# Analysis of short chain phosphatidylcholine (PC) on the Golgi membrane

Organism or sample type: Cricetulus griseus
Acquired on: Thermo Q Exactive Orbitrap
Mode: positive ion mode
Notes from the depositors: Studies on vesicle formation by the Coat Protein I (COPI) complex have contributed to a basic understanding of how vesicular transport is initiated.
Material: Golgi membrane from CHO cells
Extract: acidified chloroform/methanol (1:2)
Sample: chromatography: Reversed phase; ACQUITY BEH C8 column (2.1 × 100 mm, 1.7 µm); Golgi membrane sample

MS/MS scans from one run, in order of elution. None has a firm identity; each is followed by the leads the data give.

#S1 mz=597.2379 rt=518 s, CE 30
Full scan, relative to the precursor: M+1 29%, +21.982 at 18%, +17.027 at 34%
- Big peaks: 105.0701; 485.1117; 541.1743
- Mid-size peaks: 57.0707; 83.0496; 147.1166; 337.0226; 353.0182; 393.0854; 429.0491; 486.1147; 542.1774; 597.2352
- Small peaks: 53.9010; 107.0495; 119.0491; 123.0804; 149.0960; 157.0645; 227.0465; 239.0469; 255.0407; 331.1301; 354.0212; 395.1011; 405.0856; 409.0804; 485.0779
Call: Small ions: 147.1166 C11H15+, 105.0701 C8H9+, 83.0496 C5H7O+.

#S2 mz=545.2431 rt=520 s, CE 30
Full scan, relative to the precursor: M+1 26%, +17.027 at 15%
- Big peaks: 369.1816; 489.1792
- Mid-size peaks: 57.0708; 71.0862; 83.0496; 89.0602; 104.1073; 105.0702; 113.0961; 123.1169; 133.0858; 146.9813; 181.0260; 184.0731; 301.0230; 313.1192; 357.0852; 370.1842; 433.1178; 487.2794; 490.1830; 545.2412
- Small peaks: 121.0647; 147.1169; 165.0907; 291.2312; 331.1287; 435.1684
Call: Small ions: 147.1169 C11H15+, 133.0858 C6H13O3+, 121.0647 C8H9O+, 113.0961 C7H13O+, 105.0702 C8H9+, 104.1073 C5H14NO+, 89.0602 C4H9O2+, 83.0496 C5H7O+, 71.0862 C5H11+. Commonly read as 133.0858 (polyethylene glycol unit), 104.1073 (choline), 89.0602 (polyethylene glycol unit), though other structures fit.

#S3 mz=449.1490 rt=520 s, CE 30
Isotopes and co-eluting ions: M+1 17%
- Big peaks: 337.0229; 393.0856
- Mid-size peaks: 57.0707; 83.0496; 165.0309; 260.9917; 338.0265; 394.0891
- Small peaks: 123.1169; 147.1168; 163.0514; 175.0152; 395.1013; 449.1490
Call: Ion formula probably C19H31O8P2+.

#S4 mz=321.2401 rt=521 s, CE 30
- Big peaks: 109.1014 [C8H13+]; 251.1766
- Mid-size peaks: 57.0707 [C4H9+]; 69.0706 [C5H9+]; 81.0704 [C6H9+]; 83.0860 [C6H11+]; 95.0859 [C7H11+]; 105.0700 [C8H9+]; 107.0859 [C8H11+]; 111.1170 [C8H15+]; 115.0391 [C5H7O3+]; 119.0492; 119.0856 [C9H11+]; 121.1012 [C9H13+]; 123.1169; 135.1168 [C10H15+]; 137.0960 [C9H13O+]; 137.1323 [C10H17+]; 139.1116 [C9H15O+]; 149.1324 [C11H17+]; 151.1116 [C10H15O+]; 151.1481 [C11H19+]; 163.1478 [C12H19+]; 179.1428 [C12H19O+]; 252.1796; 299.0610; 319.2231; 321.2396 [C18H34NaO3+ precursor]
Call: Ion C18H34NaO3+, likely [M+Na]+ of C18H34O3; structure open. (p = 0.72) The spectrum may be mixed.
Ranked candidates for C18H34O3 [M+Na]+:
- FA 18:1+1O, CCCCCCCCC1OC1CCCCCCCC(=O)O 9%
- 12-Oxooctadecanoic acid, CCCCCCC(=O)CCCCCCCCCCC(=O)O 4%
- other 87%

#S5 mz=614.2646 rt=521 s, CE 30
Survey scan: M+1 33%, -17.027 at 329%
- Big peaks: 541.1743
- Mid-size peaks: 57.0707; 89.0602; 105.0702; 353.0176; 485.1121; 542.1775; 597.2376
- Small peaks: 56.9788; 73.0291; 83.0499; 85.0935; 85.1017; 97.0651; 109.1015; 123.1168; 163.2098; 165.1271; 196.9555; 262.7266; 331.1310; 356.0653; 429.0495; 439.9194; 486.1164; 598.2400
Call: Small ions: 109.1015 C8H13+, 105.0702 C8H9+, 89.0602 C4H9O2+.

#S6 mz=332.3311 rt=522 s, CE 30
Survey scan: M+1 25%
- Big peaks: 332.3304 [C23H42N+ precursor]
- Mid-size peaks: 57.0707 [C4H9+]; 87.0445; 91.0546 [C7H7+]; 109.1013 [C8H13+]; 175.0154; 240.2679; 247.1687
- Small peaks: 58.0659 [C3H8N+]; 69.0705 [C5H9+]; 71.0497; 71.0862 [C5H11+]; 81.0704 [C6H9+]; 83.0496; 83.0861 [C6H11+]; 85.1017 [C6H13+]; 89.0602; 95.0859 [C7H11+]; 97.1016 [C7H13+]; 99.0807; 113.0598; 119.0855 [C9H11+]; 121.1011 [C9H13+]; 123.1169; 149.1326 [C11H17+]; 191.1063; 241.2716; 330.3361
Call: Ion formula probably C23H42N+. (p = 0.86).
Ranked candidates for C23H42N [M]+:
- Benzyl-dimethyl-tetradecylammonium, CCCCCCCCCCCCCC[N+](C)(C)Cc1ccccc1 30%
- other 70%

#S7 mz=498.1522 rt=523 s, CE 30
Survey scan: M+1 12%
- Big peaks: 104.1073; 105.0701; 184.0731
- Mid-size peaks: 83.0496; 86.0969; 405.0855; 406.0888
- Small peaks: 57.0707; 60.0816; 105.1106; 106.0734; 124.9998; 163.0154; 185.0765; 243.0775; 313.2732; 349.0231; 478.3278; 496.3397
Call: Small ions: 105.0701 C8H9+, 104.1073 C5H14NO+, 86.0969 C5H12N+, 83.0496 C5H7O+. Commonly read as 104.1073 (choline), though other structures fit.

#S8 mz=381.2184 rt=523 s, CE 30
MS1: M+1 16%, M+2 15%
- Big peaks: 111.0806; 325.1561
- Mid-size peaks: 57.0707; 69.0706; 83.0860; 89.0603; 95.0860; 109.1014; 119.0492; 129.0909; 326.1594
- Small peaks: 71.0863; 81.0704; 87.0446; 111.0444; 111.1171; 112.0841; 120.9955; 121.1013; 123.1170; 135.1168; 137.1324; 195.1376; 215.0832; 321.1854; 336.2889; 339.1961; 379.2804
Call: Candidate ion formulas, none certain: C21H34O4P+, score 0.19. Neutral losses: C4H8 to 325.1561. Small ions: 129.0909 C7H13O2+, 121.1013 C9H13+, 111.0806 C7H11O+, 109.1014 C8H13+, 95.0860 C7H11+, 89.0603 C4H9O2+, 87.0446 C4H7O2+, 83.0860 C6H11+, 81.0704 C6H9+, 71.0863 C5H11+, 69.0706 C5H9+.

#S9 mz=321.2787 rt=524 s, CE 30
- Big peaks: 251.1766
- Mid-size peaks: 57.0708 [C4H9+]; 69.0706 [C5H9+]; 81.0704 [C6H9+]; 83.0860 [C6H11+]; 95.0859 [C7H11+]; 97.1015 [C7H13+]; 105.0702 [C8H9+]; 107.0858 [C8H11+]; 109.1014 [C8H13+]; 111.1170 [C8H15+]; 115.0391; 119.0491 [C8H7O+]; 119.0857 [C9H11+]; 121.1012 [C9H13+]; 123.1168; 135.1169 [C10H15+]; 137.0960 [C9H13O+]; 137.1324 [C10H17+]; 139.1116 [C9H15O+]; 149.1323 [C11H17+]; 151.1479 [C11H19+]; 252.1799; 299.0616; 321.2779 [C21H37O2+ precursor]
- Small peaks: 111.0806 [C7H11O+]; 120.0888; 193.1586 [C13H21O+]
Call: Ion C21H37O2+, likely [M+H]+ of C21H36O2; structure open. (p = 0.76) The spectrum may be mixed.

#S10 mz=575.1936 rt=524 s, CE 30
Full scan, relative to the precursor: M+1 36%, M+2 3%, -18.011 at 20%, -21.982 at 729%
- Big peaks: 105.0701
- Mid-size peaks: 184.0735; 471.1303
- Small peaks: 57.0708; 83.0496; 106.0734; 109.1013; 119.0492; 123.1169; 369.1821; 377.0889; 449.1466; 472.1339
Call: Small ions: 105.0701 C8H9+.

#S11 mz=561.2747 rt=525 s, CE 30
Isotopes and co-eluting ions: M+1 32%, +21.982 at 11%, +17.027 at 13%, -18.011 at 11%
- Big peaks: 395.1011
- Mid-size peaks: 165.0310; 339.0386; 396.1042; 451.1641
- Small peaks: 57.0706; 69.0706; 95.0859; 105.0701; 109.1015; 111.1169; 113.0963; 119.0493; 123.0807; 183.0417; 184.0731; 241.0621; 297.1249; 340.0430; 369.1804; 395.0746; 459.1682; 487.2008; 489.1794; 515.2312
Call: Small ions: 113.0963 C7H13O+, 111.1169 C8H15+, 105.0701 C8H9+, 69.0706 C5H9+.

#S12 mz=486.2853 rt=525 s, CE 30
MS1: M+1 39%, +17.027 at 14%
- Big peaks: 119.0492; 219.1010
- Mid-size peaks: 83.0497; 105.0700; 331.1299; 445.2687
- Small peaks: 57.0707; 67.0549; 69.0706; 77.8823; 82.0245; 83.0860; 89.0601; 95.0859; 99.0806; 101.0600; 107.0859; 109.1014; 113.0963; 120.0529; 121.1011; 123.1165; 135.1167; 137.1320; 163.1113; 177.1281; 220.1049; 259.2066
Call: Small ions: 113.0963 C7H13O+, 109.1014 C8H13+, 105.0700 C8H9+, 99.0806 C6H11O+, 95.0859 C7H11+, 89.0601 C4H9O2+, 83.0860 C6H11+, 83.0497 C5H7O+.

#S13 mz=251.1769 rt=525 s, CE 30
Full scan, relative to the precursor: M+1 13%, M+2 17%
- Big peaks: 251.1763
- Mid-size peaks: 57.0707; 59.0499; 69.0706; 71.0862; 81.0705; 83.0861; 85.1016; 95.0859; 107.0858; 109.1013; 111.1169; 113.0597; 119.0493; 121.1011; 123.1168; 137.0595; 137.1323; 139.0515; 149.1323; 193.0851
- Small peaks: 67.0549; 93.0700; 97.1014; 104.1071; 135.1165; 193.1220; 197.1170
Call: Small ions: 149.1323 C11H17+, 137.1323 C10H17+, 135.1165 C10H15+, 121.1011 C9H13+, 113.0597 C6H9O2+, 111.1169 C8H15+, 109.1013 C8H13+, 107.0858 C8H11+, 104.1071 C5H14NO+, 97.1014 C7H13+, 95.0859 C7H11+, 93.0700 C7H9+, 85.1016 C6H13+, 83.0861 C6H11+, 81.0705 C6H9+, 71.0862 C5H11+, 69.0706 C5H9+, 67.0549 C5H7+. Commonly read as 104.1071 (choline), though other structures fit.

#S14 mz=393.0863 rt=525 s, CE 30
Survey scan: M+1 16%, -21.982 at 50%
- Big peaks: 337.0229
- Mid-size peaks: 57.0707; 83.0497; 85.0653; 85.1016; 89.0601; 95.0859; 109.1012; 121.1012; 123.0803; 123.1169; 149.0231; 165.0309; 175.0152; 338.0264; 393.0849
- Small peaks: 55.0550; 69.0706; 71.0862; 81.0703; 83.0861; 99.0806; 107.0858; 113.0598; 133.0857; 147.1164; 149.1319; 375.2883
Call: Small ions: 123.0803 C8H11O+, 121.1012 C9H13+, 109.1012 C8H13+, 107.0858 C8H11+, 99.0806 C6H11O+, 95.0859 C7H11+, 89.0601 C4H9O2+, 85.1016 C6H13+, 85.0653 C5H9O+, 83.0497 C5H7O+, 71.0862 C5H11+, 69.0706 C5H9+. Commonly read as 89.0601 (polyethylene glycol unit), though other structures fit.

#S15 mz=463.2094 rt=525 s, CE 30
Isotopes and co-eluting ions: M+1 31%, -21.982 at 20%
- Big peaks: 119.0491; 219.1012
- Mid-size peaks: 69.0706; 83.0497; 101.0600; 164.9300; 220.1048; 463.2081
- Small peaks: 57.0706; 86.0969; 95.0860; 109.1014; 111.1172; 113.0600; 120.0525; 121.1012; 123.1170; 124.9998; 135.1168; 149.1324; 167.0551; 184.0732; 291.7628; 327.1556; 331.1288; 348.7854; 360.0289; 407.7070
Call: Small ions: 101.0600 C5H9O2+, 83.0497 C5H7O+, 69.0706 C5H9+.
